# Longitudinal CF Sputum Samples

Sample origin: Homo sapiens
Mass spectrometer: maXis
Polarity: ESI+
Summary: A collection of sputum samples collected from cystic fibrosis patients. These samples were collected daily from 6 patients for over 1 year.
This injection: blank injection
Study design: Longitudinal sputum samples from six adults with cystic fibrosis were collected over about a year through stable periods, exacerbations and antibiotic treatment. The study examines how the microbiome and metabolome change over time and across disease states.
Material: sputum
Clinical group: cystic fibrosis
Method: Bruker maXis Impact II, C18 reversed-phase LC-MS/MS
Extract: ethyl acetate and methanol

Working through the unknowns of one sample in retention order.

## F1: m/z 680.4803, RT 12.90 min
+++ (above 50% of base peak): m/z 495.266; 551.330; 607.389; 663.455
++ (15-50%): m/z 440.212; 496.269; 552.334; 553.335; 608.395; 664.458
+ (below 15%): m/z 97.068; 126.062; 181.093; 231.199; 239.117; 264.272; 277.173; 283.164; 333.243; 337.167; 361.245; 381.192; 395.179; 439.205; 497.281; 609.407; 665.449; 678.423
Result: [M+NH4]+ of C42H63O4P; probably Tris(2,4-di-tert-butylphenyl)phosphate, CC(C)(C)c1ccc(OP(=O)(Oc2ccc(C(C)(C)C)cc2C(C)(C)C)Oc2ccc(C(C)(C)C)cc2C(C)(C)C)c(C(C)(C)C)c1 or a near isomer. Class: Organic phosphoric acids and derivatives. Estimated probability 0.82.
Fragment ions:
- m/z 395.179 C24H28O3P+
- m/z 439.205 C26H32O4P+
- m/z 495.266 C30H40O4P+
- m/z 497.281 C30H42O4P+
- m/z 551.330 C34H48O4P+
- m/z 607.389 C38H56O4P+
- m/z 609.407 C38H58O4P+
- m/z 663.455 C42H64O4P+
Candidates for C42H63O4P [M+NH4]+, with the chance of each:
- Tris(2,4-di-tert-butylphenyl)phosphate, CC(C)(C)c1ccc(OP(=O)(Oc2ccc(C(C)(C)C)cc2C(C)(C)C)Oc2ccc(C(C)(C)C)cc2C(C)(C)C)c(C(C)(C)C)c1, p=0.40
- none of these, p=0.60

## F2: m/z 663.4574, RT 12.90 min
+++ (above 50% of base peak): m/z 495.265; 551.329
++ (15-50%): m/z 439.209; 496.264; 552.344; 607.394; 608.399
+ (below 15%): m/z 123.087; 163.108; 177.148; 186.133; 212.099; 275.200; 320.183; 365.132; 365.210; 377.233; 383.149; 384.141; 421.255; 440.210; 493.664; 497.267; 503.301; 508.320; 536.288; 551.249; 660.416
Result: Tentatively Tris(2,4-di-tert-butylphenyl)phosphate, CC(C)(C)c1ccc(OP(=O)(Oc2ccc(C(C)(C)C)cc2C(C)(C)C)Oc2ccc(C(C)(C)C)cc2C(C)(C)C)c(C(C)(C)C)c1 or a related isomer (C42H63O4P, [M+H]+). This scan alone may not settle the call. Estimated probability 0.66.
Fragment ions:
- m/z 365.132 C22H22O3P+
- m/z 495.265 C30H40O4P+
- m/z 551.329 C34H48O4P+
- m/z 607.394 C38H56O4P+
Candidates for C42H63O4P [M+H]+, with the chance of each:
- Tris(2,4-di-tert-butylphenyl)phosphate, CC(C)(C)c1ccc(OP(=O)(Oc2ccc(C(C)(C)C)cc2C(C)(C)C)Oc2ccc(C(C)(C)C)cc2C(C)(C)C)c(C(C)(C)C)c1, p=0.35
- tris(2,6-ditert-butylphenyl) phosphate, CC(C)(C)c1cccc(C(C)(C)C)c1OP(=O)(Oc1c(C(C)(C)C)cccc1C(C)(C)C)Oc1c(C(C)(C)C)cccc1C(C)(C)C, p=0.03
- none of these, p=0.62

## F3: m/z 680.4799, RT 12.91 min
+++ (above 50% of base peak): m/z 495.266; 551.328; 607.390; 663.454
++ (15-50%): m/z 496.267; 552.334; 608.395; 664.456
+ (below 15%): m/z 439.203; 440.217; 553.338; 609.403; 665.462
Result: [M+NH4]+ of C42H63O4P; probably Tris(2,4-di-tert-butylphenyl)phosphate, CC(C)(C)c1ccc(OP(=O)(Oc2ccc(C(C)(C)C)cc2C(C)(C)C)Oc2ccc(C(C)(C)C)cc2C(C)(C)C)c(C(C)(C)C)c1 or a near isomer. Class: Organic phosphoric acids and derivatives. Estimated probability 0.86.
Fragment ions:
- m/z 439.203 C26H32O4P+
- m/z 495.266 C30H40O4P+
- m/z 551.328 C34H48O4P+
- m/z 607.390 C38H56O4P+
- m/z 609.403 C38H58O4P+
- m/z 663.454 C42H64O4P+
Candidates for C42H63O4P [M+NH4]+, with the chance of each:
- Tris(2,4-di-tert-butylphenyl)phosphate, CC(C)(C)c1ccc(OP(=O)(Oc2ccc(C(C)(C)C)cc2C(C)(C)C)Oc2ccc(C(C)(C)C)cc2C(C)(C)C)c(C(C)(C)C)c1, p=0.40
- none of these, p=0.60

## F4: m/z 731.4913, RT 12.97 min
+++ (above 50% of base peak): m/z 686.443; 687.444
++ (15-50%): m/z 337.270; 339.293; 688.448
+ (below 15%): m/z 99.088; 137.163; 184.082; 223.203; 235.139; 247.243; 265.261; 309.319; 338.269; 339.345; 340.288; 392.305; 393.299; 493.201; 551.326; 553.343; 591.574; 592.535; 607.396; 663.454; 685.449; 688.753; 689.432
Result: Tentative composition C41H73NaO7P+. Another ion of the same compound would help confirm this. Some main peaks are unassigned, so the spectrum may be mixed.

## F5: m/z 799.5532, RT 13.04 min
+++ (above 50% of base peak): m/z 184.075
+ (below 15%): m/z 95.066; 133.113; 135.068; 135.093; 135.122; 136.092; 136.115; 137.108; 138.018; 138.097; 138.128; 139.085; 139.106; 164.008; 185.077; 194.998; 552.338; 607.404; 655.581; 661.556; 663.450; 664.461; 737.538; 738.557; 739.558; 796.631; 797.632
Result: By mass alone: 138.128 C9H16N+, 137.108 C8H13N2+. Formula: undetermined. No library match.

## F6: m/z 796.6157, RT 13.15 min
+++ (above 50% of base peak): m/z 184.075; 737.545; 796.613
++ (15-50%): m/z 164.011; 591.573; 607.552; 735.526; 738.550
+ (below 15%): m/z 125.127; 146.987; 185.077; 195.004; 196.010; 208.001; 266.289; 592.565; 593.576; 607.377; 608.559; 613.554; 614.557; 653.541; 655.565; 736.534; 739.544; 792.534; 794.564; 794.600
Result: Tentative composition C44H88NNaO7P+. Class: Glycerophospholipids. Estimated probability 0.74.
Fragment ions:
- m/z 591.573 C39H75O3+
- m/z 737.545 C41H79NaO7P+
- m/z 796.613 precursor

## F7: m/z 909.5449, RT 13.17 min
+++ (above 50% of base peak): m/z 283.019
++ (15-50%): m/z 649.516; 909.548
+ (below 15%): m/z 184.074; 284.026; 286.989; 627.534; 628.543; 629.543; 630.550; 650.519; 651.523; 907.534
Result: A weak lead: PI 38:4, C47H83O13P, [M+Na]+. Estimated probability 0.51.

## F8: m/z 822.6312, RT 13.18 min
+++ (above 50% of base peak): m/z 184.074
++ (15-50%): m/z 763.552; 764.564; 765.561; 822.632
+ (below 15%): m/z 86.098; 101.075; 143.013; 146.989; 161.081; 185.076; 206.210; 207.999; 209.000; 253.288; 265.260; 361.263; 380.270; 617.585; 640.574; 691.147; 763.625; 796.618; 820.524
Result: A weak lead: PC O-40:5, C48H88NO7P, [M+H]+. Estimated probability 0.64.
Fragment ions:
- m/z 617.585 C41H77O3+
- m/z 764.564 C44H79NO7P+
- m/z 822.632 precursor

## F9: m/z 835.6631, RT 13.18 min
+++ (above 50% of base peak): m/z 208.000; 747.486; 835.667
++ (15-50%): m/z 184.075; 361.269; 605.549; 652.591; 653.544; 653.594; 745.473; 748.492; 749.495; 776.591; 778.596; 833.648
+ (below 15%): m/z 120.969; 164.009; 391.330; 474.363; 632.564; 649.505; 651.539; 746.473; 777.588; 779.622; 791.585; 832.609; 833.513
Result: Tentative composition C49H92N2O6P+. This scan alone may not settle the call.

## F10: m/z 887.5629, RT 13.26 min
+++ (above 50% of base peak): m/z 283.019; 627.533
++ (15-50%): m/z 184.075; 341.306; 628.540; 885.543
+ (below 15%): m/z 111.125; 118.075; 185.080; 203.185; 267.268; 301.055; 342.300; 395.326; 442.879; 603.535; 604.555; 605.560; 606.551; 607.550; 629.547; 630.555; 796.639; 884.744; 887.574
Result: A weak lead: PI 36:1, C45H85O13P, [M+Na]+. This scan alone may not settle the call. Estimated probability 0.69.
Fragment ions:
- m/z 267.268 C18H35O+
- m/z 341.306 C21H41O3+
